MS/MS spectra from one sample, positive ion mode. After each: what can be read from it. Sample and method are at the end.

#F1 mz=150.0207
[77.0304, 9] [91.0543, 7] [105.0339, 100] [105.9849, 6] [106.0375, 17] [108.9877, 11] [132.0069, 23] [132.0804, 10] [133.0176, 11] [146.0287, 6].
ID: Formula: undetermined. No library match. RT = 12.8 min

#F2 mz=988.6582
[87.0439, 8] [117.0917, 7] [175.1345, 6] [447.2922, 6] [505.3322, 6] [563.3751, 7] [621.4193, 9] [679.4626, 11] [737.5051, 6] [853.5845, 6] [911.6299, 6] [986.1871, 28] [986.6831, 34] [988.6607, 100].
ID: By mass alone: 117.0917 C6H13O2+, 87.0439 C4H7O2+. Formula: undetermined. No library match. RT = 10.0 min

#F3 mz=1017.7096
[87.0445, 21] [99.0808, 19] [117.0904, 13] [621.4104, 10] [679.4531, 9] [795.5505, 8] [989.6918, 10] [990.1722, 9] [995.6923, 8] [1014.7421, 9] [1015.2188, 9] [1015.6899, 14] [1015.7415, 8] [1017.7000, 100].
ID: By mass alone: 99.0808 C6H11O+, 87.0445 C4H7O2+. Formula: undetermined. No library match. RT = 10.1 min

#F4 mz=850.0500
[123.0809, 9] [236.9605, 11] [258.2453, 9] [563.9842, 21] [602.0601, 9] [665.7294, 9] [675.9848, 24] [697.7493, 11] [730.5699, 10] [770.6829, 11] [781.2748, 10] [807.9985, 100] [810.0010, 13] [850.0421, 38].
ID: By mass alone: 123.0809 C8H11O+. Formula: undetermined. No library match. RT = 11.3 min

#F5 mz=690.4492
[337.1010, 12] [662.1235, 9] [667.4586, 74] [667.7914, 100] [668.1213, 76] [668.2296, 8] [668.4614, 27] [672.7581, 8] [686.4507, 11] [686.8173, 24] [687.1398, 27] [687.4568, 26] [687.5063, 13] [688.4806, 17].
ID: Formula: undetermined. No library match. RT = 10.0 min

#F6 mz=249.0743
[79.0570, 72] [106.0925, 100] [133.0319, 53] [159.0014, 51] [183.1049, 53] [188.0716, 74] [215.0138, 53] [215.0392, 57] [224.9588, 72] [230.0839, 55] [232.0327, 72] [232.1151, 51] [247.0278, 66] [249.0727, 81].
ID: Ion formula C11H14NaO5+; adduct and structure open. This ion alone may not settle the call. Much of the strong signal is not assigned to this ion. RT = 2.2 min

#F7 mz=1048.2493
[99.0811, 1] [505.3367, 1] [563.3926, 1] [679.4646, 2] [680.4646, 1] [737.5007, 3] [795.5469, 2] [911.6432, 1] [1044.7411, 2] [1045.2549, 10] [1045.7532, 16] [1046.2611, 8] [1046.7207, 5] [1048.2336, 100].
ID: By mass alone: 99.0811 C6H11O+. Formula: undetermined. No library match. RT = 10.7 min

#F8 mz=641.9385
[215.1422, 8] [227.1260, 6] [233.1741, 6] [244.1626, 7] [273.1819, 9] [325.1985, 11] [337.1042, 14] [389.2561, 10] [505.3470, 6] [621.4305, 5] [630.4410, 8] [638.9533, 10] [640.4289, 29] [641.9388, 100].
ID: Formula: undetermined. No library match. RT = 7.7 min

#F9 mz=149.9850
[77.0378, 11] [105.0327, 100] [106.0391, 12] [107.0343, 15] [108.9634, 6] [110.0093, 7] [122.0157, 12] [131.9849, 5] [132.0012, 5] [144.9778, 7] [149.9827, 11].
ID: Formula: undetermined. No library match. RT = 12.6 min

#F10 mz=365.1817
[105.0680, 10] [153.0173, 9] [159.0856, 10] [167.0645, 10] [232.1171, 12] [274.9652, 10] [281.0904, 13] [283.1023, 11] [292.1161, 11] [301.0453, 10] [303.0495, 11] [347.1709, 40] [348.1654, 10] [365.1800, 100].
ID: Precursor loses H2O to 347.1709. Formula candidates: C17H25N4O5+, score 0.10. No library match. RT = 2.0 min

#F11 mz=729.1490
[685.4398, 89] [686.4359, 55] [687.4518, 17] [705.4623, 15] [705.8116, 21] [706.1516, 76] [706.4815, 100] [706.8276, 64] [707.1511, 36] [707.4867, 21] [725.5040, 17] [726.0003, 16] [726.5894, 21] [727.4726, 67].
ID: Formula: undetermined. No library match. RT = 10.5 min

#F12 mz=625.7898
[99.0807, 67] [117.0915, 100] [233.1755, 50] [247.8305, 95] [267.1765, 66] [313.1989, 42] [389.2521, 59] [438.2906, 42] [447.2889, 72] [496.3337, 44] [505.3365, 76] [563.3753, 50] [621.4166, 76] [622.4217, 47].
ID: By mass alone: 117.0915 C6H13O2+, 99.0807 C6H11O+. Formula: undetermined. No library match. RT = 9.6 min

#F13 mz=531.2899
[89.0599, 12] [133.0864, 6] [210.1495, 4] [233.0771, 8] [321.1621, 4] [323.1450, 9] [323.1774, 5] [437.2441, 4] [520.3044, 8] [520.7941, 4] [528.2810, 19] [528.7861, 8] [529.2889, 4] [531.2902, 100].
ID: By mass alone: 133.0864 C6H13O3+, 89.0599 C4H9O2+. Often a marker: 133.0864 (polyethylene glycol unit), 89.0599 (polyethylene glycol unit); isomers are possible. Formula: undetermined. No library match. RT = 3.2 min

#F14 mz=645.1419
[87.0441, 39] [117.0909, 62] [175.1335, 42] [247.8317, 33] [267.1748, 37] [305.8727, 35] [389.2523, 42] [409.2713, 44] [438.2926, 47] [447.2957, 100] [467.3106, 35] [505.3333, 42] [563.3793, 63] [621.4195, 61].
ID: By mass alone: 87.0441 C4H7O2+. Formula: undetermined. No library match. RT = 9.8 min

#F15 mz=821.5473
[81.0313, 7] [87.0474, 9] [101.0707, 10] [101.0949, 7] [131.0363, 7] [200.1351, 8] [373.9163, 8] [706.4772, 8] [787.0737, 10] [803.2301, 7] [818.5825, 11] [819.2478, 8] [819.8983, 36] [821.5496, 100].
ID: By mass alone: 101.0707 C4H9N2O+. Formula: undetermined. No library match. RT = 10.5 min

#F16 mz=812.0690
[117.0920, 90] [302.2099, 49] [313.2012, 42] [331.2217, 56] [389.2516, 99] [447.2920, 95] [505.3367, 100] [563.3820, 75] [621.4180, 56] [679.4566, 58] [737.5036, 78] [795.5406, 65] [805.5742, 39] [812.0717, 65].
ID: Formula: undetermined. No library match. RT = 8.8 min

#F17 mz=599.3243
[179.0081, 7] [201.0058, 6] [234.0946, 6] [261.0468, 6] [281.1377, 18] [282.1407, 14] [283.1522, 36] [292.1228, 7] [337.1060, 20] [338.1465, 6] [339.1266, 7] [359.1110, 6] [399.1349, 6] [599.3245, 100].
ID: Ion formula probably C25H52NaO14+. This ion alone may not settle the call. RT = 2.6 min

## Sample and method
Organism or sample type: Homo sapiens
Mass spectrometer: maXis
Sample metadata: material: feces
Title: Danone fermentation study
MassIVE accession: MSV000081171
